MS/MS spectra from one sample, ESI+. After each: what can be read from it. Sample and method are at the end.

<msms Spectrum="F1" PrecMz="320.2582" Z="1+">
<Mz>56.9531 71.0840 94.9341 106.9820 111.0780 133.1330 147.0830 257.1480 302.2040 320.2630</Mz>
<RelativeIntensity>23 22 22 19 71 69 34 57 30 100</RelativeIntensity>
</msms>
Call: No confident match or formula. Eluted at 999 s.

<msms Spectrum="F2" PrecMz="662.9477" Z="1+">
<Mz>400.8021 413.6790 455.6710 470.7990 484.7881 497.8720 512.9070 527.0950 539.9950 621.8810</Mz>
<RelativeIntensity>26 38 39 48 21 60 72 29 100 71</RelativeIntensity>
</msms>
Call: Reads as inorganic or metal-containing ion. Confidence 0.65. Eluted at 999 s.

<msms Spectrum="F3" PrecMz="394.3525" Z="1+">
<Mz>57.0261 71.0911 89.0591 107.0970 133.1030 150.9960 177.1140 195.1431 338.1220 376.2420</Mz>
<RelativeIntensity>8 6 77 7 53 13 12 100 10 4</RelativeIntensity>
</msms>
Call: Composition C21H48NO5+; not identified further. This scan alone may not settle the call. Much of the strong signal is not assigned to this ion. Eluted at 998 s.

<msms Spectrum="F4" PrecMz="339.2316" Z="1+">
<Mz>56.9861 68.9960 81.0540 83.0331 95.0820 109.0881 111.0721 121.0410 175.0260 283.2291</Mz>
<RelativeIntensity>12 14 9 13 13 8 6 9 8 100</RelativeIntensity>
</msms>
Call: Ion formula probably C23H31O2+. This scan alone may not settle the call. Much of the strong signal is not assigned to this ion. Eluted at 1000 s.

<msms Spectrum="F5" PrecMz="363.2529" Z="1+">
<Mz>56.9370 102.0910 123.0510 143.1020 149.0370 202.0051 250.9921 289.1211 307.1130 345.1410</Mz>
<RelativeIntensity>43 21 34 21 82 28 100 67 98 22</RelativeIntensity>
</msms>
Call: Ion formula probably C22H35O4+. Much of the strong signal is not assigned to this ion. Eluted at 999 s.

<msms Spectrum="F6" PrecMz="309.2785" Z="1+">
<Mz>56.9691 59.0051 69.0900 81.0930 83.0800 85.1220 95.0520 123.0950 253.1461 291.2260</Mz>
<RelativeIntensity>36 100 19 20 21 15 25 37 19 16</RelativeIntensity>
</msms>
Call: Not annotated. Eluted at 998 s.

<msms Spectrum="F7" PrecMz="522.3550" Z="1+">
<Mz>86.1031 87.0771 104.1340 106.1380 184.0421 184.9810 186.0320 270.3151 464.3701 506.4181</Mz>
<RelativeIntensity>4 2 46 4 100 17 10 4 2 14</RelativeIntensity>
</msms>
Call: Composition C26H53NO7P+; not identified further. This scan alone may not settle the call. Eluted at 997 s.

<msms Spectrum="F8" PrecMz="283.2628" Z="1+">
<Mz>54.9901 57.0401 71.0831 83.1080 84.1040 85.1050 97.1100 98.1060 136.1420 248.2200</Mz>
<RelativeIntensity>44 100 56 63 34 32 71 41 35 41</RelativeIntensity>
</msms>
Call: Unknown. Eluted at 999 s.

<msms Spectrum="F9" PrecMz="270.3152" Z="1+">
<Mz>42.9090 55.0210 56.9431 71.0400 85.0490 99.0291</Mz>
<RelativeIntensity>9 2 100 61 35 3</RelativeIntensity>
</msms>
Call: Ion formula probably C18H40N+. Much of the strong signal is not assigned to this ion. Eluted at 999 s.

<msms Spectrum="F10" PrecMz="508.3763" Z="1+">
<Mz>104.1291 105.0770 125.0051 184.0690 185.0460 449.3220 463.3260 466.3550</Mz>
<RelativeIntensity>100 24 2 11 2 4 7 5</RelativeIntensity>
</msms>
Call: Ion formula probably C26H55NO6P+. Much of the strong signal is not assigned to this ion. Eluted at 998 s.

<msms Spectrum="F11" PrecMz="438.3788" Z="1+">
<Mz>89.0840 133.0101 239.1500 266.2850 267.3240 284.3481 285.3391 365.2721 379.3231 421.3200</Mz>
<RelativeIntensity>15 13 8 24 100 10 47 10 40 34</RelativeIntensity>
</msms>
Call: Composition C23H52NO6+; not identified further. This scan alone may not settle the call. Eluted at 999 s.

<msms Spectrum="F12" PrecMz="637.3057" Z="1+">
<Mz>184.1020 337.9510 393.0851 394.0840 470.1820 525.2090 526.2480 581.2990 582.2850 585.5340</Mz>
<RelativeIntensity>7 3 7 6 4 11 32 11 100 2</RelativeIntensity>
<assignment>"" "" "C19H15FN2NaO5+" "C23H14FNNaO3+" "" "" "" "" "" ""</assignment>
</msms>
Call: [M+Na]+ of C37H43FN2O5; best candidate, uncertain: CC(C)c1c(C(=O)Nc2ccccc2)c(-c2ccccc2)c(-c2ccc(F)cc2)n1CCC(O)CC(O)CC(=O)OC(C)(C)C. This scan alone may not settle the call. Confidence 0.66. Eluted at 999 s.
Structure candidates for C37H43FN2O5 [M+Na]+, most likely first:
- CC(C)c1c(C(=O)Nc2ccccc2)c(-c2ccccc2)c(-c2ccc(F)cc2)n1CCC(O)CC(O)CC(=O)OC(C)(C)C, p=66%
- something else, p=34%

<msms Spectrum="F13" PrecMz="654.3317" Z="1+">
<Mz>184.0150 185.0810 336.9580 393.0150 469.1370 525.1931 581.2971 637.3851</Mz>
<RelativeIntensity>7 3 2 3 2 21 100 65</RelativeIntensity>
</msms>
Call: Ion formula probably C33H54NO8P2+. This scan alone may not settle the call. Much of the strong signal is not assigned to this ion. Eluted at 999 s.

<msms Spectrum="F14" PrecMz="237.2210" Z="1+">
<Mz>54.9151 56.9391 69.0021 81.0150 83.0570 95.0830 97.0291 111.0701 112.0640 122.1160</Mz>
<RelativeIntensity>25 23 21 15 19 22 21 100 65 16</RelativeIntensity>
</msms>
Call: Composition C16H29O+; not identified further. This scan alone may not settle the call. Much of the strong signal is not assigned to this ion. Eluted at 997 s.

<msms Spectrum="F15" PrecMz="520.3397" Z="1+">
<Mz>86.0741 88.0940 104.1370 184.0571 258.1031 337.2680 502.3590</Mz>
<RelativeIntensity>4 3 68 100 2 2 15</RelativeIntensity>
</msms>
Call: Composition C26H51NO7P+; not identified further. This scan alone may not settle the call. Eluted at 998 s.

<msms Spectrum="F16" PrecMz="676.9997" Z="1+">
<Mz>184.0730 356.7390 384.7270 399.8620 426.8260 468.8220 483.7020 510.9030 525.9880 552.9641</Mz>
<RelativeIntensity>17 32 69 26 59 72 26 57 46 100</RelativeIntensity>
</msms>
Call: Reads as inorganic or metal-containing ion. Confidence 0.65. Eluted at 998 s.

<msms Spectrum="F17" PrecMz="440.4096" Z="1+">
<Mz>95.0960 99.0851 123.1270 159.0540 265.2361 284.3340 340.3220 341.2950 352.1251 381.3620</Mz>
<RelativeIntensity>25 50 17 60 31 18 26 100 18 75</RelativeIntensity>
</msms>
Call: Composition C27H54NO3+; not identified further. This scan alone may not settle the call. Much of the strong signal is not assigned to this ion. Eluted at 996 s.

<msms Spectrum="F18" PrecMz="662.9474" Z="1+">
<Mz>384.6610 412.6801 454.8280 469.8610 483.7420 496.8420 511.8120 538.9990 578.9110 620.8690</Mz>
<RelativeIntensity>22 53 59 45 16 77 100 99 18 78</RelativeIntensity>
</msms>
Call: Reads as inorganic or metal-containing ion. Confidence 0.65. Eluted at 997 s.

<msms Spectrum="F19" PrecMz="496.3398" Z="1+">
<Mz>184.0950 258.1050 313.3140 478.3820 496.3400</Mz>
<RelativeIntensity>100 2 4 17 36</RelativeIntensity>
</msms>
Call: Composition C24H51NO7P+; not identified further. This scan alone may not settle the call. Eluted at 998 s.

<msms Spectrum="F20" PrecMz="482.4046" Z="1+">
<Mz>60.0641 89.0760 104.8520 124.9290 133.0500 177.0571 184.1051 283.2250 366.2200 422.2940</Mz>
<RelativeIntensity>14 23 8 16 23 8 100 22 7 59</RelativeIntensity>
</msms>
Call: Ion formula probably C25H56NO7+. This scan alone may not settle the call. Eluted at 997 s.

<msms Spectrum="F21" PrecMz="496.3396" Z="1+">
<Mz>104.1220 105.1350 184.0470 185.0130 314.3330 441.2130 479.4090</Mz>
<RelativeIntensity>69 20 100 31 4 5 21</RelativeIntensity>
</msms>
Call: Ion formula probably C24H51NO7P+. This scan alone may not settle the call. Much of the strong signal is not assigned to this ion. Eluted at 999 s.

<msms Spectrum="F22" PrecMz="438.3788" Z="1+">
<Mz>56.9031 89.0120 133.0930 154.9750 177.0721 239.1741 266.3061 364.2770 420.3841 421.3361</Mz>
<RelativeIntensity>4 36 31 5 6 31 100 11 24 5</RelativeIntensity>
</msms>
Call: Composition C23H52NO6+; not identified further. This scan alone may not settle the call. Eluted at 996 s.

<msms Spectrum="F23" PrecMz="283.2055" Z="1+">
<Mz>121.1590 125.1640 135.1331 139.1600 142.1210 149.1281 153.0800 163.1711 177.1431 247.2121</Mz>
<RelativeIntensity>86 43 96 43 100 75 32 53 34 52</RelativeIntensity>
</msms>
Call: No annotation. Eluted at 999 s.

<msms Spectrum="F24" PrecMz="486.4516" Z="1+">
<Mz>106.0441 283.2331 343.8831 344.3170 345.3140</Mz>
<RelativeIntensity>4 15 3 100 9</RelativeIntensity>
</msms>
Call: Ion formula probably C29H60NO4+. This scan alone may not settle the call. Eluted at 1000 s.

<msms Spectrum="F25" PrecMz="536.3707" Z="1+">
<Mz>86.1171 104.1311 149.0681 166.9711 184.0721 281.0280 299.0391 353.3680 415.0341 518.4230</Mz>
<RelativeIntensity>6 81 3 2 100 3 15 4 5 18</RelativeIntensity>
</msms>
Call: Ion formula probably C27H55NO7P+. Eluted at 1000 s.

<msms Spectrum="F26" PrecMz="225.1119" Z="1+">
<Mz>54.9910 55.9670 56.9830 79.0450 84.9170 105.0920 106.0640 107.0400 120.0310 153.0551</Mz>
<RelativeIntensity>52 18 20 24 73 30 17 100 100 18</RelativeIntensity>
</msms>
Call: Composition C12H17O4+; not identified further. This scan alone may not settle the call. Much of the strong signal is not assigned to this ion. Eluted at 997 s.

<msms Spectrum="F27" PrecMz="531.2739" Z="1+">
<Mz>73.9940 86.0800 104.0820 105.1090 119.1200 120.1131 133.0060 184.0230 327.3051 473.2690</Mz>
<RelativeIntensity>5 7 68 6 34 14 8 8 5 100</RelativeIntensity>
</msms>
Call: Unknown. Eluted at 999 s.

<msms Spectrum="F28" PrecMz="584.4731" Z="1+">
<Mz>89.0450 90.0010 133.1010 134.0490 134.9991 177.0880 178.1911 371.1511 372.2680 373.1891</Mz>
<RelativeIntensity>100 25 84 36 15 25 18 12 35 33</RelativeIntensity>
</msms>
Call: Composition C30H66NO9+; not identified further. This scan alone may not settle the call. Much of the strong signal is not assigned to this ion. Eluted at 996 s.

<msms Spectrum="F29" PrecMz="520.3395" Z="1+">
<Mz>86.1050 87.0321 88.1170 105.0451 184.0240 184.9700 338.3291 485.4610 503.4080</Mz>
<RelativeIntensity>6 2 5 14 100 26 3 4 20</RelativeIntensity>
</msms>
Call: Composition C26H51NO7P+; not identified further. This scan alone may not settle the call. Eluted at 1000 s.

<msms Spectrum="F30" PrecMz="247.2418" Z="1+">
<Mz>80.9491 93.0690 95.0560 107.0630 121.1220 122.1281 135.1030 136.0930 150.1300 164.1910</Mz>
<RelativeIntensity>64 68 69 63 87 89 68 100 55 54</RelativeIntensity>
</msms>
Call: No annotation. Eluted at 999 s.

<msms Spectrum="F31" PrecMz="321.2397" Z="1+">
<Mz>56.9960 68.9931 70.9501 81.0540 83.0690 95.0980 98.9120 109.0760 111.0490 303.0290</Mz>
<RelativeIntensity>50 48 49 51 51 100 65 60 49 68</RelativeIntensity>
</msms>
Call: Not annotated. Eluted at 997 s.

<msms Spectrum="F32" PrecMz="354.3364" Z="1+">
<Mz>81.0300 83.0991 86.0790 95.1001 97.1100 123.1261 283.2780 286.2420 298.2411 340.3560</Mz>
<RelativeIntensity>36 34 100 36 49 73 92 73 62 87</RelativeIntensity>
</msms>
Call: No confident match or formula. Eluted at 1000 s.

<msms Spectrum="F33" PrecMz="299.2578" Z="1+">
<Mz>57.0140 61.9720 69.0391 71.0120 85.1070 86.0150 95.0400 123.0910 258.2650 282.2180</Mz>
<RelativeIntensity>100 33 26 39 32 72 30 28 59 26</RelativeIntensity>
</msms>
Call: Ion formula probably C18H35O3+. Much of the strong signal is not assigned to this ion. Eluted at 999 s.

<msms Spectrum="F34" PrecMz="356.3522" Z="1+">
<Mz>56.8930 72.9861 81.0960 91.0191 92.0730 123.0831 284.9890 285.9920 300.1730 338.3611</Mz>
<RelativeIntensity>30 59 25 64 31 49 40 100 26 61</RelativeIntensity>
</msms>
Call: Ion formula probably C22H46NO2+. Much of the strong signal is not assigned to this ion. Eluted at 999 s.

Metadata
Species: Homo sapiens
Instrument: Orbitrap Eclipse
Material: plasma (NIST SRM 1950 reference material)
Method: MS/MS in quadrupole linear ion trap
Project: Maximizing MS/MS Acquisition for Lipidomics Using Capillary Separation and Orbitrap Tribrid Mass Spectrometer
